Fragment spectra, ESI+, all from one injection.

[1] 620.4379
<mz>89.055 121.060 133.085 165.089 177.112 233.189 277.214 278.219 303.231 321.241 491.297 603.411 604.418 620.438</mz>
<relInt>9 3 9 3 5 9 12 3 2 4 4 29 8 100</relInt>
<ion>"" "" "" "C10H13O2+" "" "" "C18H29O2+" "" "C20H31O2+" "C20H33O3+" "" "C32H59O10+ loss of NH3" "" "C32H62NO10+ precursor"</ion>
ID: [M+NH4]+ of C32H58O10; best candidate, uncertain: Igepal CA, CC(C)(C)CC(C)(C)c1ccc(OCCOCCOCCOCCOCCOCCOCCOCCOCCO)cc1. Class: Benzene and substituted derivatives. Eluted at 9.5 min.
Ranked candidates for C32H58O10 [M+NH4]+: 0.57 Igepal CA, CC(C)(C)CC(C)(C)c1ccc(OCCOCCOCCOCCOCCOCCOCCOCCOCCO)cc1 | 0.13 CCCCCCCCc1ccc(OCCOCCOCCOCCOCCOCCOCCOCCOCCO)cc1 | 0.30 other

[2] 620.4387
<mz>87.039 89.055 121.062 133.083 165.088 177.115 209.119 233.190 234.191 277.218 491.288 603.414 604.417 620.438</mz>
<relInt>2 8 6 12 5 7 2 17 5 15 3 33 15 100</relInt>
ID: Composition C32H62NO10+; not identified further. This scan alone may not settle the call. Eluted at 9.7 min.

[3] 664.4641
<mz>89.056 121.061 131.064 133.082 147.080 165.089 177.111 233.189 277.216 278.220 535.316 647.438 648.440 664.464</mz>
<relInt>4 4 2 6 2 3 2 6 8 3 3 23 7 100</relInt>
<ion>"" "" "" "" "C10H11O+" "C10H13O2+" "" "" "C18H29O2+" "" "" "C34H63O11+ loss of NH3" "" "C34H66NO11+ precursor"</ion>
ID: [M+NH4]+ of C34H62O11; best candidate, uncertain: Oxtoxynol-10, CC(C)(C)CC(C)(C)c1ccc(OCCOCCOCCOCCOCCOCCOCCOCCOCCOCCO)cc1. Class: Benzene and substituted derivatives. Eluted at 9.7 min.
Ranked candidates for C34H62O11 [M+NH4]+: 0.58 Oxtoxynol-10, CC(C)(C)CC(C)(C)c1ccc(OCCOCCOCCOCCOCCOCCOCCOCCOCCOCCO)cc1 | 0.10 CCCCCCCCc1ccc(OCCOCCOCCOCCOCCOCCOCCOCCOCCOCCO)cc1 | 0.04 CCCCCC(C)(C)c1ccc(OCCOCCOCCOCCOCCOCCOCCOCCOCCOCCO)cc1 | 0.28 other

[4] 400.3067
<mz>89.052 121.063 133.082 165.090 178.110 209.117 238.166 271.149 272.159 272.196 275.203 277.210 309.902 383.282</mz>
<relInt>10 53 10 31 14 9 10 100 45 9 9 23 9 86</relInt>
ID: Composition C22H42NO5+; not identified further. This scan alone may not settle the call. Much of the strong signal is not assigned to this ion. Eluted at 9.5 min.

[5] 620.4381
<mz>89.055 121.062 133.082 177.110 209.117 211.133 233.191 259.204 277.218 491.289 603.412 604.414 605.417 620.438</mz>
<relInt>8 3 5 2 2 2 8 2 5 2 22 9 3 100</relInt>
<ion>"" "" "" "" "C12H17O3+" "C12H19O3+" "" "C18H27O+" "C18H29O2+" "" "C32H59O10+ loss of NH3" "" "" "C32H62NO10+ precursor"</ion>
ID: [M+NH4]+ of C32H58O10; best candidate, uncertain: Igepal CA, CC(C)(C)CC(C)(C)c1ccc(OCCOCCOCCOCCOCCOCCOCCOCCOCCO)cc1. Class: Benzene and substituted derivatives. Eluted at 9.6 min.
Ranked candidates for C32H58O10 [M+NH4]+: 0.57 Igepal CA, CC(C)(C)CC(C)(C)c1ccc(OCCOCCOCCOCCOCCOCCOCCOCCOCCO)cc1 | 0.13 CCCCCCCCc1ccc(OCCOCCOCCOCCOCCOCCOCCOCCOCCO)cc1 | 0.30 other

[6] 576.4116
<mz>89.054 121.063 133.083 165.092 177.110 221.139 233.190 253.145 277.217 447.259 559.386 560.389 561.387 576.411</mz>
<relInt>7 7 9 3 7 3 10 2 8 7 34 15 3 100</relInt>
<ion>"" "" "" "C10H13O2+" "" "C10H21O5+ (piece *CCOCCOCCOCCOCCO)" "" "" "C18H29O2+ (piece *CCOCCOc1ccc(C(C)(C)CC(C)(C)C)cc1)" "C22H39O9+ (piece *c1ccc(OCCOCCOCCOCCOCCOCCOCCOCCO)cc1)" "C30H55O9+ loss of NH3" "" "" "C30H58NO9+ precursor"</ion>
ID: Likely Anapoe-X-114, CC(C)(C)CC(C)(C)c1ccc(OCCOCCOCCOCCOCCOCCOCCOCCO)cc1 (C30H54O9, [M+NH4]+). Class: Benzene and substituted derivatives. Eluted at 9.8 min.
Ranked candidates for C30H54O9 [M+NH4]+: 0.74 Anapoe-X-114, CC(C)(C)CC(C)(C)c1ccc(OCCOCCOCCOCCOCCOCCOCCOCCO)cc1 | 0.04 CCCCCCCCc1ccc(OCCOCCOCCOCCOCCOCCOCCOCCO)cc1 | 0.22 other

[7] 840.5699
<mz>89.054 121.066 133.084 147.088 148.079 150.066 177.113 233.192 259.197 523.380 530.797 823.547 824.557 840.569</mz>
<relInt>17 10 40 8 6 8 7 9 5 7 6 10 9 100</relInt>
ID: Ion formula probably C42H82NO15+. This scan alone may not settle the call. Eluted at 9.3 min.

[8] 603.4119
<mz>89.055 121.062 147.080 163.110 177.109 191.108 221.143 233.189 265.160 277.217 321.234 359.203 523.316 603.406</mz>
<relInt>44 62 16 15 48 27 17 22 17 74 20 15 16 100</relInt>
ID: Ion formula probably C32H59O10+. Much of the strong signal is not assigned to this ion. Eluted at 9.3 min.

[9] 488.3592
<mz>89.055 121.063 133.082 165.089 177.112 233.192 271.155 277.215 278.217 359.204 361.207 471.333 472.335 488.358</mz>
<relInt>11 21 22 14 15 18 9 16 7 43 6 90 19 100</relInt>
<ion>"" "" "" "C10H13O2+" "" "" "C14H23O5+" "" "" "C18H31O7+ (piece *c1ccc(OCCOCCOCCOCCOCCOCCO)cc1)" "" "C26H47O7+ loss of NH3" "" "C26H50NO7+ precursor"</ion>
ID: Likely CC(C)(C)CC(C)(C)c1ccc(OCCOCCOCCOCCOCCOCCO)cc1 (C26H46O7, [M+NH4]+). Class: Benzene and substituted derivatives. This scan alone may not settle the call. Eluted at 9.8 min.
Ranked candidates for C26H46O7 [M+NH4]+: 0.73 CC(C)(C)CC(C)(C)c1ccc(OCCOCCOCCOCCOCCOCCO)cc1 | 0.27 other

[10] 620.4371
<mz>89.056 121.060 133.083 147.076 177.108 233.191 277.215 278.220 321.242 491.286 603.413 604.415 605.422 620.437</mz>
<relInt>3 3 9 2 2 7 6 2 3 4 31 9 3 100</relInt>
<ion>"" "" "" "" "" "" "C18H29O2+" "" "C20H33O3+" "C24H43O10+" "C32H59O10+ loss of NH3" "" "" "C32H62NO10+ precursor"</ion>
ID: [M+NH4]+ of C32H58O10; best candidate, uncertain: Igepal CA, CC(C)(C)CC(C)(C)c1ccc(OCCOCCOCCOCCOCCOCCOCCOCCOCCO)cc1. Class: Benzene and substituted derivatives. Eluted at 9.7 min.
Ranked candidates for C32H58O10 [M+NH4]+: 0.58 Igepal CA, CC(C)(C)CC(C)(C)c1ccc(OCCOCCOCCOCCOCCOCCOCCOCCOCCO)cc1 | 0.13 CCCCCCCCc1ccc(OCCOCCOCCOCCOCCOCCOCCOCCOCCO)cc1 | 0.29 other

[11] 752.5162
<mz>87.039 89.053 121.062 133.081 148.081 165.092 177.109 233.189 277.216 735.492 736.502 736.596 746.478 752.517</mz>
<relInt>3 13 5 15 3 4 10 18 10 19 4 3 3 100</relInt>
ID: Ion formula probably C38H74NO13+. This scan alone may not settle the call. Eluted at 9.8 min.

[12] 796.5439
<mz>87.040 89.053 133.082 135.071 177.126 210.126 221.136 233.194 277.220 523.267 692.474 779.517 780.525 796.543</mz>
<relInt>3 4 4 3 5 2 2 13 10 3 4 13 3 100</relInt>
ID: Ion formula probably C40H78NO14+. This scan alone may not settle the call. Eluted at 9.4 min.

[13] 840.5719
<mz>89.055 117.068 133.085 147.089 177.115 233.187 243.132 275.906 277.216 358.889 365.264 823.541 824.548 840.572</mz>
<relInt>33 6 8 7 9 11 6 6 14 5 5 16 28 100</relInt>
<ion>"" "" "" "" "" "" "" "" "C18H29O2+" "" "C22H37O4+" "C42H79O15+ loss of NH3" "" "C42H82NO15+ precursor"</ion>
ID: Ion formula probably C42H82NO15+. This scan alone may not settle the call. Eluted at 9.3 min.
Ranked candidates for C42H78O15 [M+NH4]+: 0.11 Triton X-100.14, CC(C)(C)CC(C)(C)c1ccc(OCCOCCOCCOCCOCCOCCOCCOCCOCCOCCOCCOCCOCCOCCO)cc1 | 0.08 CCCCCCCCc1ccc(OCCOCCOCCOCCOCCOCCOCCOCCOCCOCCOCCOCCOCCOCCO)cc1 | 0.81 other

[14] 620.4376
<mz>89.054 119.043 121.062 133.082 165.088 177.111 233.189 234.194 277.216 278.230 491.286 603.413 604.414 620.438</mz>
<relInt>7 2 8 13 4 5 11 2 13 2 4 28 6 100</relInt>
<ion>"" "" "" "" "" "" "" "" "C18H29O2+" "C14H32NO4+" "C24H43O10+" "C32H59O10+ loss of NH3" "" "C32H62NO10+ precursor"</ion>
ID: [M+NH4]+ of C32H58O10; best candidate, uncertain: Igepal CA, CC(C)(C)CC(C)(C)c1ccc(OCCOCCOCCOCCOCCOCCOCCOCCOCCO)cc1. Class: Benzene and substituted derivatives. Eluted at 9.4 min.
Ranked candidates for C32H58O10 [M+NH4]+: 0.56 Igepal CA, CC(C)(C)CC(C)(C)c1ccc(OCCOCCOCCOCCOCCOCCOCCOCCOCCO)cc1 | 0.13 CCCCCCCCc1ccc(OCCOCCOCCOCCOCCOCCOCCOCCOCCO)cc1 | 0.31 other

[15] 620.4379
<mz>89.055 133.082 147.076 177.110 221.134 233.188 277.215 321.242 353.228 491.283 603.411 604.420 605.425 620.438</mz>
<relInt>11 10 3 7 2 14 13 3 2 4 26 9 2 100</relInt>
<ion>"" "" "" "" "" "" "C18H29O2+" "C20H33O3+" "" "C24H43O10+" "C32H59O10+ loss of NH3" "" "" "C32H62NO10+ precursor"</ion>
ID: [M+NH4]+ of C32H58O10; best candidate, uncertain: Igepal CA, CC(C)(C)CC(C)(C)c1ccc(OCCOCCOCCOCCOCCOCCOCCOCCOCCO)cc1. Class: Benzene and substituted derivatives. Eluted at 9.6 min.
Ranked candidates for C32H58O10 [M+NH4]+: 0.58 Igepal CA, CC(C)(C)CC(C)(C)c1ccc(OCCOCCOCCOCCOCCOCCOCCOCCOCCO)cc1 | 0.13 CCCCCCCCc1ccc(OCCOCCOCCOCCOCCOCCOCCOCCOCCO)cc1 | 0.29 other

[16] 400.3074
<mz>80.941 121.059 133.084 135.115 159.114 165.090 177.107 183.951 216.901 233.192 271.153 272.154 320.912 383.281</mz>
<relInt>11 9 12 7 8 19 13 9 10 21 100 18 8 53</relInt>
<ion>"" "" "" "" "" "C10H13O2+" "" "" "" "" "C14H23O5+" "" "" "C22H39O5+ loss of NH3"</ion>
ID: Composition C22H42NO5+; not identified further. This scan alone may not settle the call. Eluted at 9.5 min.

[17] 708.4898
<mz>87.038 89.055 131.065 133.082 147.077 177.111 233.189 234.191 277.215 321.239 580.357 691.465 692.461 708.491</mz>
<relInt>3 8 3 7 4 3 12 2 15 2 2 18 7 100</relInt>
<ion>"" "" "" "" "" "" "" "" "C18H29O2+" "C20H33O3+" "" "C36H67O12+ loss of NH3" "C35H66NO12+ loss of CH4" "C36H70NO12+ precursor"</ion>
ID: Composition C36H70NO12+; not identified further. This scan alone may not settle the call. Eluted at 9.8 min.

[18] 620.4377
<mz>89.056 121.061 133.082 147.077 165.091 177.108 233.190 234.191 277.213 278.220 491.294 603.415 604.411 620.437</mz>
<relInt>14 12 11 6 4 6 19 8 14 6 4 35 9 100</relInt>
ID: Composition C32H62NO10+; not identified further. This scan alone may not settle the call. Eluted at 9.5 min.

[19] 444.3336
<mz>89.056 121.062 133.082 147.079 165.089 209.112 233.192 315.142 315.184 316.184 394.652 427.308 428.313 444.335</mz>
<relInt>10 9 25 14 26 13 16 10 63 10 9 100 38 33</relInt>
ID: Composition C24H46NO6+; not identified further. This scan alone may not settle the call. Eluted at 9.3 min.

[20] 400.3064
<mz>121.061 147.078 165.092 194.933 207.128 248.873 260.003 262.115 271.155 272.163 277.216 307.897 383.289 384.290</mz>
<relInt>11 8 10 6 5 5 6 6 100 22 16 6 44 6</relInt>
<ion>"" "" "C10H13O2+" "" "" "" "" "" "C14H23O5+" "" "" "" "" ""</ion>
ID: Ion formula probably C22H42NO5+. Eluted at 9.5 min.

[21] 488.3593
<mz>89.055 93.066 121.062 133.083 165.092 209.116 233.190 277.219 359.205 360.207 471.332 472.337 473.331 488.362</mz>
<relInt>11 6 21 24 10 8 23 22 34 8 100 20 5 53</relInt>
<ion>"" "" "" "" "C10H13O2+" "C12H17O3+" "" "" "C18H31O7+ (piece *c1ccc(OCCOCCOCCOCCOCCOCCO)cc1)" "" "C26H47O7+ loss of NH3" "" "" "C26H50NO7+ precursor"</ion>
ID: Likely CC(C)(C)CC(C)(C)c1ccc(OCCOCCOCCOCCOCCOCCO)cc1 (C26H46O7, [M+NH4]+). Class: Benzene and substituted derivatives. Eluted at 9.8 min.
Ranked candidates for C26H46O7 [M+NH4]+: 0.76 CC(C)(C)CC(C)(C)c1ccc(OCCOCCOCCOCCOCCOCCO)cc1 | 0.24 other

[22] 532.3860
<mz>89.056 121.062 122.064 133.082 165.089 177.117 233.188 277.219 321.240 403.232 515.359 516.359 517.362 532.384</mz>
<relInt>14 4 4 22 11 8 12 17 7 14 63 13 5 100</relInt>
<ion>"" "" "" "" "C10H13O2+" "" "" "" "" "C20H35O8+ (piece *c1ccc(OCCOCCOCCOCCOCCOCCOCCO)cc1)" "C28H51O8+ loss of NH3" "" "" "C28H54NO8+ precursor"</ion>
ID: Likely CC(C)(C)CC(C)(C)c1ccc(OCCOCCOCCOCCOCCOCCOCCO)cc1 (C28H50O8, [M+NH4]+). Class: Benzene and substituted derivatives. Eluted at 9.8 min.
Ranked candidates for C28H50O8 [M+NH4]+: 0.75 CC(C)(C)CC(C)(C)c1ccc(OCCOCCOCCOCCOCCOCCOCCO)cc1 | 0.04 CCCCCC(C)(C)c1ccc(OCCOCCOCCOCCOCCOCCOCCO)cc1 | 0.21 other

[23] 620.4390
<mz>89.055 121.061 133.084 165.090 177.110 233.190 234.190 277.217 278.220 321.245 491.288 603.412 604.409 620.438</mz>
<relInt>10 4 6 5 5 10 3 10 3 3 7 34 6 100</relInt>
<ion>"" "" "" "C10H13O2+" "" "" "" "C18H29O2+" "" "" "" "C32H59O10+ loss of NH3" "C31H58NO10+ loss of CH4" "C32H62NO10+ precursor"</ion>
ID: [M+NH4]+ of C32H58O10; best candidate, uncertain: Igepal CA, CC(C)(C)CC(C)(C)c1ccc(OCCOCCOCCOCCOCCOCCOCCOCCOCCO)cc1. Class: Benzene and substituted derivatives. Eluted at 9.4 min.
Ranked candidates for C32H58O10 [M+NH4]+: 0.57 Igepal CA, CC(C)(C)CC(C)(C)c1ccc(OCCOCCOCCOCCOCCOCCOCCOCCOCCO)cc1 | 0.13 CCCCCCCCc1ccc(OCCOCCOCCOCCOCCOCCOCCOCCOCCO)cc1 | 0.30 other

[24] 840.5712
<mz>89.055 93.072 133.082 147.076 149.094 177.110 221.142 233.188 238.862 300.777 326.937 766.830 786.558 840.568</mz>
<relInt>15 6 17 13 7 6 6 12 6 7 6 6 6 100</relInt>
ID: Ion formula probably C42H82NO15+. This scan alone may not settle the call. Eluted at 9.4 min.

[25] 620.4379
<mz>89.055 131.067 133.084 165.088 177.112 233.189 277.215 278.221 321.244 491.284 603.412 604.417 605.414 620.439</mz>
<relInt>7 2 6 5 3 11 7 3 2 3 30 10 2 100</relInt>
<ion>"" "" "" "" "" "" "C18H29O2+" "" "" "C24H43O10+" "C32H59O10+ loss of NH3" "" "" "C32H62NO10+ precursor"</ion>
ID: [M+NH4]+ of C32H58O10; best candidate, uncertain: Igepal CA, CC(C)(C)CC(C)(C)c1ccc(OCCOCCOCCOCCOCCOCCOCCOCCOCCO)cc1. Class: Benzene and substituted derivatives. Eluted at 9.7 min.
Ranked candidates for C32H58O10 [M+NH4]+: 0.58 Igepal CA, CC(C)(C)CC(C)(C)c1ccc(OCCOCCOCCOCCOCCOCCOCCOCCOCCO)cc1 | 0.13 CCCCCCCCc1ccc(OCCOCCOCCOCCOCCOCCOCCOCCOCCO)cc1 | 0.29 other

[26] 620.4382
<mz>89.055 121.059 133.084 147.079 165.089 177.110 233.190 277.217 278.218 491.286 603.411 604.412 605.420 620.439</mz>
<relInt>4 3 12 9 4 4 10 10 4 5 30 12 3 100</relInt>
<ion>"" "" "" "C10H11O+" "C10H13O2+" "" "" "C18H29O2+" "" "C24H43O10+" "C32H59O10+ loss of NH3" "" "" "C32H62NO10+ precursor"</ion>
ID: [M+NH4]+ of C32H58O10; best candidate, uncertain: Igepal CA, CC(C)(C)CC(C)(C)c1ccc(OCCOCCOCCOCCOCCOCCOCCOCCOCCO)cc1. Class: Benzene and substituted derivatives. Eluted at 9.6 min.
Ranked candidates for C32H58O10 [M+NH4]+: 0.57 Igepal CA, CC(C)(C)CC(C)(C)c1ccc(OCCOCCOCCOCCOCCOCCOCCOCCOCCO)cc1 | 0.13 CCCCCCCCc1ccc(OCCOCCOCCOCCOCCOCCOCCOCCOCCO)cc1 | 0.30 other

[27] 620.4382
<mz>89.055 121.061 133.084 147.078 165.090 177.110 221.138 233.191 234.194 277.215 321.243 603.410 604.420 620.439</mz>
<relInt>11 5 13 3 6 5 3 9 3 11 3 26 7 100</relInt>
<ion>"" "" "" "" "C10H13O2+" "" "C10H21O5+" "" "" "C18H29O2+" "C20H33O3+" "C32H59O10+ loss of NH3" "" "C32H62NO10+ precursor"</ion>
ID: [M+NH4]+ of C32H58O10; best candidate, uncertain: Igepal CA, CC(C)(C)CC(C)(C)c1ccc(OCCOCCOCCOCCOCCOCCOCCOCCOCCO)cc1. Class: Benzene and substituted derivatives. Eluted at 9.6 min.
Ranked candidates for C32H58O10 [M+NH4]+: 0.57 Igepal CA, CC(C)(C)CC(C)(C)c1ccc(OCCOCCOCCOCCOCCOCCOCCOCCOCCO)cc1 | 0.13 CCCCCCCCc1ccc(OCCOCCOCCOCCOCCOCCOCCOCCOCCO)cc1 | 0.30 other

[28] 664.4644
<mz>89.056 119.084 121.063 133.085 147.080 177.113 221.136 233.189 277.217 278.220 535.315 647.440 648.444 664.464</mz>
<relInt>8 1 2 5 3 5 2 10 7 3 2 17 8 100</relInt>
<ion>"" "C9H11+" "" "" "C10H11O+" "" "C10H21O5+" "" "C18H29O2+" "" "" "C34H63O11+ loss of NH3" "" "C34H66NO11+ precursor"</ion>
ID: [M+NH4]+ of C34H62O11; best candidate, uncertain: Oxtoxynol-10, CC(C)(C)CC(C)(C)c1ccc(OCCOCCOCCOCCOCCOCCOCCOCCOCCOCCO)cc1. Class: Benzene and substituted derivatives. Eluted at 9.7 min.
Ranked candidates for C34H62O11 [M+NH4]+: 0.58 Oxtoxynol-10, CC(C)(C)CC(C)(C)c1ccc(OCCOCCOCCOCCOCCOCCOCCOCCOCCOCCO)cc1 | 0.10 CCCCCCCCc1ccc(OCCOCCOCCOCCOCCOCCOCCOCCOCCOCCO)cc1 | 0.04 CCCCCC(C)(C)c1ccc(OCCOCCOCCOCCOCCOCCOCCOCCOCCOCCO)cc1 | 0.28 other

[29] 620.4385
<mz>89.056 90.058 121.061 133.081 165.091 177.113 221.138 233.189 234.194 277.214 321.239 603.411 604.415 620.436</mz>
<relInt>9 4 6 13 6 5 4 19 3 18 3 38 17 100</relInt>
<ion>"" "" "" "" "C10H13O2+" "" "C10H21O5+" "" "" "C18H29O2+" "C20H33O3+" "C32H59O10+ loss of NH3" "" "C32H62NO10+ precursor"</ion>
ID: [M+NH4]+ of C32H58O10; best candidate, uncertain: Igepal CA, CC(C)(C)CC(C)(C)c1ccc(OCCOCCOCCOCCOCCOCCOCCOCCOCCO)cc1. Class: Benzene and substituted derivatives. Eluted at 9.4 min.
Ranked candidates for C32H58O10 [M+NH4]+: 0.57 Igepal CA, CC(C)(C)CC(C)(C)c1ccc(OCCOCCOCCOCCOCCOCCOCCOCCOCCO)cc1 | 0.13 CCCCCCCCc1ccc(OCCOCCOCCOCCOCCOCCOCCOCCOCCO)cc1 | 0.30 other

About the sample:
Organism or sample type: Citrus sinensis
Acquired on: maXis 4G
Material: leaf
Extract: ethanol (100%)
Title: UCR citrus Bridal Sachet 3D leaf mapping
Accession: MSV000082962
